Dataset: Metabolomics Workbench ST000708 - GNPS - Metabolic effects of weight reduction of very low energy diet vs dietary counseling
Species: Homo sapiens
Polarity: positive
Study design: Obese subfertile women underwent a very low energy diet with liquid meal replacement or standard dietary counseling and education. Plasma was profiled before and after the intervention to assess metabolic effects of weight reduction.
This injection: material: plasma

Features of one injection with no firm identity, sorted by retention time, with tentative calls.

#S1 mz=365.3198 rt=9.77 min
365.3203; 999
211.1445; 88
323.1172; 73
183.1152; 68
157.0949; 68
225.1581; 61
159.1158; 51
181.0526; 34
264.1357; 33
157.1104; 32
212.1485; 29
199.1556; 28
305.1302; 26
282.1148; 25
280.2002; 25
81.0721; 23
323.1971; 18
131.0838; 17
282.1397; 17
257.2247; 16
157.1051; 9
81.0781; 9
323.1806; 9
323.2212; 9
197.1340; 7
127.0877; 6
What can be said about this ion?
Tentative composition C27H41+.

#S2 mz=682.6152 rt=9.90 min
369.3519; 999 = C27H45+
682.6122; 956 = C45H80NO3+ (precursor)
367.3386; 387
385.3503; 229
665.5776; 79
297.2397; 55
189.1602; 41
233.2286; 40
133.1083; 35
161.1377; 34
241.1952; 30
367.3784; 29
647.5651; 29
201.1617; 29
213.1614; 28
147.1174; 28
279.2362; 27
287.2787; 26
325.2791; 26
665.5649; 25
159.1149; 24
259.2404; 22
135.1176; 21
Annotation?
Probably CE 18:2;O, C45H76O3, as [M+NH4]+. A better scan would help confirm this. Confidence 0.87.

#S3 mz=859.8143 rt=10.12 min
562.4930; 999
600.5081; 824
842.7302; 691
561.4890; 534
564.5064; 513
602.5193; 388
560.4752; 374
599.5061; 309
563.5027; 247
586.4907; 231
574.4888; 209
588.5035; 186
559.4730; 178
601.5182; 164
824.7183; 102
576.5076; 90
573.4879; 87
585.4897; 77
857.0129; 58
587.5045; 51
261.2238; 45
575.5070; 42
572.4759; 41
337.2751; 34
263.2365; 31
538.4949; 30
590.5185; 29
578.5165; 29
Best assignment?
Tentative composition C56H107O5+.

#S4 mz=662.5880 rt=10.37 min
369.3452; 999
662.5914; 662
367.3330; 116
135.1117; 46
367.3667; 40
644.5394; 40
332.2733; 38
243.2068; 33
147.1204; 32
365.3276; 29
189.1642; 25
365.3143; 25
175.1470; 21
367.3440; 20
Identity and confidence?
Tentative composition C45H76NO2+. A better scan would help confirm this.

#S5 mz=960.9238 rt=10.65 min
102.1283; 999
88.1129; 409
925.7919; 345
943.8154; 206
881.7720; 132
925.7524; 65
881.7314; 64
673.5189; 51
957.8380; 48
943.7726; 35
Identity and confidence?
Fragments with one fitting formula: 102.1283 C6H16N+, 88.1129 C5H14N+.

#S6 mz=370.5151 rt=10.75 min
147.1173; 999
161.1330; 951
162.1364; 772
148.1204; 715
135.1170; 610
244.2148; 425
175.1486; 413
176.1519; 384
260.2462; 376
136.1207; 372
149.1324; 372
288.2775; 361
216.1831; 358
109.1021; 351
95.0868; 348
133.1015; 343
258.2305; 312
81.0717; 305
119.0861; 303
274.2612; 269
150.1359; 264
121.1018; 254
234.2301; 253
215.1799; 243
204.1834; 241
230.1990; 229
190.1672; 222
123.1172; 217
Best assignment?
Fragments with one fitting formula: 161.1330 C12H17+, 149.1324 C11H17+, 147.1173 C11H15+, 135.1170 C10H15+, 133.1015 C10H13+, 123.1172 C9H15+, 121.1018 C9H13+, 119.0861 C9H11+.

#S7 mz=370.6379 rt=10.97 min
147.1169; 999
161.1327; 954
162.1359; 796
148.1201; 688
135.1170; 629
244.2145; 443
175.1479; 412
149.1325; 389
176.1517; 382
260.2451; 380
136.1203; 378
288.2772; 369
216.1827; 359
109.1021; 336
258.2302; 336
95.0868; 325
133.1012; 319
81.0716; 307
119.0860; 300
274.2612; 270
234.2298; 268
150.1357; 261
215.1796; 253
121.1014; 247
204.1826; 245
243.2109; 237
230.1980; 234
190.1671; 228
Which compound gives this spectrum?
Fragments with one fitting formula: 161.1327 C12H17+, 149.1325 C11H17+, 147.1169 C11H15+, 135.1170 C10H15+, 133.1012 C10H13+, 121.1014 C9H13+, 119.0860 C9H11+.

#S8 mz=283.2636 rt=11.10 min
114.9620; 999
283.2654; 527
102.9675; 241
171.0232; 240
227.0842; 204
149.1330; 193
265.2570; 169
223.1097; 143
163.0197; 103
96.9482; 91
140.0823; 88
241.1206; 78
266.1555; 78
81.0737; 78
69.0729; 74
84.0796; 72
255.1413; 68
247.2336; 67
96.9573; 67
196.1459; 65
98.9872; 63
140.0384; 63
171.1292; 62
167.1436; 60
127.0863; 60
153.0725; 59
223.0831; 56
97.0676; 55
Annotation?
Fragments with one fitting formula: 167.1436 C11H19O+.

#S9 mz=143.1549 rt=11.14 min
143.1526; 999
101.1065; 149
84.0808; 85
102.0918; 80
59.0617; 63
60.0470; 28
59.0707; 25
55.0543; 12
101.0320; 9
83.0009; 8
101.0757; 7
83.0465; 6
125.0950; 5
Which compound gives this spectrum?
Losses from the precursor: C3H9N to 84.0808. Fragments with one fitting formula: 101.1065 C5H13N2+, 84.0808 C5H10N+, 55.0543 C4H7+. Often a marker: 84.0808 (lysine or pipecolate immonium); isomers are possible.

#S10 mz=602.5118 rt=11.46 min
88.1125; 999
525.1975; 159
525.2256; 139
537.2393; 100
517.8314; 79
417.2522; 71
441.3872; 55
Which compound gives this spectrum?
Fragments with one fitting formula: 88.1125 C5H14N+. Ranked ion formulas (unconfirmed): C38H68NO4+ 0.09.

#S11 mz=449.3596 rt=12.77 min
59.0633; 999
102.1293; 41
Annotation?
Tentative composition C26H50NaO4+. Another ion of the same compound would help confirm this.

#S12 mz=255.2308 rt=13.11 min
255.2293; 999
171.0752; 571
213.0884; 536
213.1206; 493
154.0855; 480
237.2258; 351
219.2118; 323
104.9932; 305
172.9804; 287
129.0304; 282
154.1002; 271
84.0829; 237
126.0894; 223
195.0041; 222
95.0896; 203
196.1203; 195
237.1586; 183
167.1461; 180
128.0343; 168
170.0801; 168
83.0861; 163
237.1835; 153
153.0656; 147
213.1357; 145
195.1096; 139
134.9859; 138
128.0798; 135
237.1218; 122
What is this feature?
Fragments with one fitting formula: 83.0861 C6H11+.

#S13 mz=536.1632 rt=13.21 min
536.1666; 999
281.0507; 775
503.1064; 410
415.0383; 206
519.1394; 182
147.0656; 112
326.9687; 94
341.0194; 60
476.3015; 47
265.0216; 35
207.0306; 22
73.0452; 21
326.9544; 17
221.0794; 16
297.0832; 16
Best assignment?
Likely siloxane background ion. Confidence 0.95.

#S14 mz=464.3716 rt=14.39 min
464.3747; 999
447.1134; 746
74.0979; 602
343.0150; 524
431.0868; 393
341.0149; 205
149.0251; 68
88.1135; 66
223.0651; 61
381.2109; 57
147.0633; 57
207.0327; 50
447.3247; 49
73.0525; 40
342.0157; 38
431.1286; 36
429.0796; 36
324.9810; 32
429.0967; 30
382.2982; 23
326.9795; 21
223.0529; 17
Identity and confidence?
Tentative composition C28H50NO4+. A better scan would help confirm this. Much of the strong signal is not assigned to this ion.

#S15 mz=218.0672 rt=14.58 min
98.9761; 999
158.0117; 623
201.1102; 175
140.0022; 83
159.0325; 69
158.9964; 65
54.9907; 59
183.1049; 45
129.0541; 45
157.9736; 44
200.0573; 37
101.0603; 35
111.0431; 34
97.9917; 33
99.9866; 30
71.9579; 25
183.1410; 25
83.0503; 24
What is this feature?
Likely calcium adduct ion: CaC5H17NO4Na+. Confidence 0.55.

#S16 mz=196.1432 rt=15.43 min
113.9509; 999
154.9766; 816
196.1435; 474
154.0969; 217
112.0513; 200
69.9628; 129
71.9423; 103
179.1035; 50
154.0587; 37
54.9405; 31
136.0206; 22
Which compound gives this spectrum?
Losses from the precursor: C3H6 to 154.0969. Fragments with one fitting formula: 154.0969 C7H12N3O+.

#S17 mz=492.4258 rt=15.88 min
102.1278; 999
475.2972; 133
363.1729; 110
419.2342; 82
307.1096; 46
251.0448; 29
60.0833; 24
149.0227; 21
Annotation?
Fragments with one fitting formula: 102.1278 C6H16N+. Ranked ion formulas (unconfirmed): C27H58NO6+ 0.35.

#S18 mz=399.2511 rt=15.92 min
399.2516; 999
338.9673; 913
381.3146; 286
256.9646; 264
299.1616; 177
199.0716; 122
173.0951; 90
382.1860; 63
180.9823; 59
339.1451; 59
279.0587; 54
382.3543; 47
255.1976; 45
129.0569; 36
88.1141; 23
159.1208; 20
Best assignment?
Tentative composition C18H40O7P+.

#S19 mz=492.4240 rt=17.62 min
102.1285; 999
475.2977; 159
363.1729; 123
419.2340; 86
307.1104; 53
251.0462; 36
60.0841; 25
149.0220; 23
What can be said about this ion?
Fragments with one fitting formula: 102.1285 C6H16N+. Ranked ion formulas (unconfirmed): C27H58NO6+ 0.16.

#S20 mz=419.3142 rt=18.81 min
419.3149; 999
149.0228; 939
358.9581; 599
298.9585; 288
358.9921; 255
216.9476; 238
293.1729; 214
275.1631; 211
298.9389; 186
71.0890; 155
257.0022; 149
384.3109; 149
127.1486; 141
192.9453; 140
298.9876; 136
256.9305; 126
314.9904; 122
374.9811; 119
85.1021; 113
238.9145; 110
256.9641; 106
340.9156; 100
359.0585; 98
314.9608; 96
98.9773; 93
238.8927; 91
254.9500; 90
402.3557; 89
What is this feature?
Tentative composition C26H43O4+.
